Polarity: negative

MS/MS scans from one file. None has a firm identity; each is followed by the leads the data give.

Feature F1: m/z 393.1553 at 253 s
393.156;100 precursor
207.139;17 C13H19O2- loss of C7H6O6
349.165;8 C19H25O6- loss of CO2
202.079;4
291.160;3 C17H23O4- loss of C3H2O4
-> Ion formula probably C20H25O8-. Estimated probability 0.89.

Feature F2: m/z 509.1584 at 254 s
509.158;100 precursor
157.087;50 C8H13O3-
158.090;4
-> Ion C25H30ClO9-, likely [M+Cl]- of C25H30O9; structure open. Another ion of the same compound would help confirm this. Estimated probability 0.72.

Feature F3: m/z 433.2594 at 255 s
433.260;100 precursor
194.059;38 C10H10O4-•
150.069;8 C9H10O2-•
202.079;6
389.270;5 C24H37O4- loss of CO2
-> Ion formula probably C25H37O6-. Class: Prenol lipids. Estimated probability 0.68.

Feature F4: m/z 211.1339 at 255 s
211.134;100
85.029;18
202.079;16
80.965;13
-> Ion C12H19O3-, likely [M-H]- of C12H20O3; structure open.

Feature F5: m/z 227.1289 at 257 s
181.072;100
227.129;98 precursor
59.014;30 C2H3O2- loss of C10H16O2
183.139;29 C11H19O2- loss of CO2
71.014;25 C3H3O2- loss of C9H16O2
85.030;23 C4H5O2- loss of C8H14O2
202.079;22
165.128;21 C11H17O- loss of CH2O3
101.024;21 C4H5O3- loss of C8H14O
208.976;18
89.024;18 C3H5O3- loss of C9H14O
209.118;14 C12H17O3- loss of H2O
183.973;9
164.986;9
80.965;8
-> Ion C12H19O4-, likely [M-H]- of C12H20O4; structure open. Estimated probability 0.97.

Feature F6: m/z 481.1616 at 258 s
366.135;100 C21H20NO5- loss of C4H5NO3
175.028;39 C9H5NO3-•
334.109;33 C20H16NO4- loss of C5H9NO4
351.112;30 C20H17NO5-•
238.051;9 C14H8NO3-
202.079;8
189.043;5
282.042;5 C15H8NO5- loss of C10H17NO3
367.139;5
292.099;4 C18H14NO3- loss of C7H11NO5
175.077;4 C11H11O2-
176.035;4 C9H6NO3-
217.039;4
481.163;3 precursor
405.146;3
226.051;3
252.068;3
61.989;3
-> Ion C25H25N2O8-, likely [M-H]- of C25H26N2O8; structure open. Estimated probability 0.88.

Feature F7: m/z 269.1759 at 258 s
87.045;100 C4H7O2- loss of C11H18O2
269.176;79 precursor
202.079;15
-> Ion C15H25O4-, likely [M-H]- of C15H26O4; structure open. Estimated probability 0.95.

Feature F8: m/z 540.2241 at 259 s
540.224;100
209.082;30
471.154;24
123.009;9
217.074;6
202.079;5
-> Ranked ion formulas (unconfirmed): C29H34NO9- 0.86. If right, neutral C29H35NO9, [M-H]-. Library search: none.

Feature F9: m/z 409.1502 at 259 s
409.150;100 precursor
391.140;40 C20H23O8- loss of H2O
202.079;9
-> Composition C20H25O9-; not identified further. A better scan would help confirm this. Estimated probability 0.98.

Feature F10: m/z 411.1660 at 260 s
411.166;100 precursor
393.155;61 C20H25O8- loss of H2O
249.113;19 C14H17O4- loss of C6H10O5
-> Ion C20H27O9-, likely [M-H]- of C20H28O9; structure open. Estimated probability 0.92.

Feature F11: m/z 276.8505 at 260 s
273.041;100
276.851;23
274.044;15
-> Composition C7H3Br2O2-; not identified further. A better scan would help confirm this. Much of the strong signal is not assigned to this ion.

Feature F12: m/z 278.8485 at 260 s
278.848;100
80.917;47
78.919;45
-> Ion formula probably C7H3Br2O2-. What was isolated is the M+2 isotope of that ion.

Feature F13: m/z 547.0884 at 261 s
273.041;100 C14H9O6-
274.044;2
202.079;2
-> Composition C28H19O12-; not identified further. Estimated probability 0.97.

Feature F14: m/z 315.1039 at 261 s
315.105;100 precursor
279.127;84 C12H23O5S- loss of HCl
96.960;14 HO4S-
202.079;10
-> Ion formula probably C12H24ClO5S-. Estimated probability 0.57.

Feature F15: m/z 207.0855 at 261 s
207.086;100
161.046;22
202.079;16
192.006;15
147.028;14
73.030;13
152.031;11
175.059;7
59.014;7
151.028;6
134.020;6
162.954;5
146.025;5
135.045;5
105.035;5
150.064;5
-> Composition C11H12NO3-; not identified further. What was isolated is the M+1 isotope of that ion.

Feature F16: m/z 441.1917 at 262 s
441.192;100 precursor
423.181;48 C25H27O6- loss of H2O
202.079;8
-> Composition C25H29O7-; not identified further. Estimated probability 0.99.

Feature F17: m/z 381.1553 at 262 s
381.154;100 precursor
277.145;80 C16H21O4- loss of C3H4O4
249.150;59 C15H21O3- loss of C4H4O5
-> Composition C19H25O8-; not identified further. A better scan would help confirm this. Estimated probability 0.91.

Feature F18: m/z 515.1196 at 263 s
515.118;100 precursor
123.045;15 C7H7O2-
154.027;8 C7H6O4-•
175.076;8 C11H11O2-
202.079;7
259.061;6 C14H11O5-
153.019;5 C7H5O4-
231.066;4 C13H11O4-
173.060;4 C11H9O2-
200.047;4 C12H8O3-•
187.076;4 C12H11O2-
163.040;3 C9H7O3-
305.067;3 C15H13O7-
-> Ion formula probably C25H23O12-. Estimated probability 0.76.

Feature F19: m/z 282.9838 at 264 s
282.984;100 precursor
124.017;25 C6H4O3-•
174.962;22 C6H4ClO2S- loss of C6H4O2
202.079;8
123.009;5
-> Ion C12H8ClO4S-, likely [M-H]- of C12H9ClO4S; structure open. Estimated probability 0.78.
Chance of each structure for C12H9ClO4S [M-H]-: 4-(4-chlorophenyl)sulfonylbenzene-1,2-diol, O=S(=O)(c1ccc(Cl)cc1)c1ccc(O)c(O)c1 0.39; 3-(4-chlorophenyl)sulfonylbenzene-1,2-diol, O=S(=O)(c1ccc(Cl)cc1)c1cccc(O)c1O 0.17; 2-(4-chlorophenyl)sulfonylbenzene-1,4-diol, O=S(=O)(c1ccc(Cl)cc1)c1cc(O)ccc1O 0.03; something else 0.41
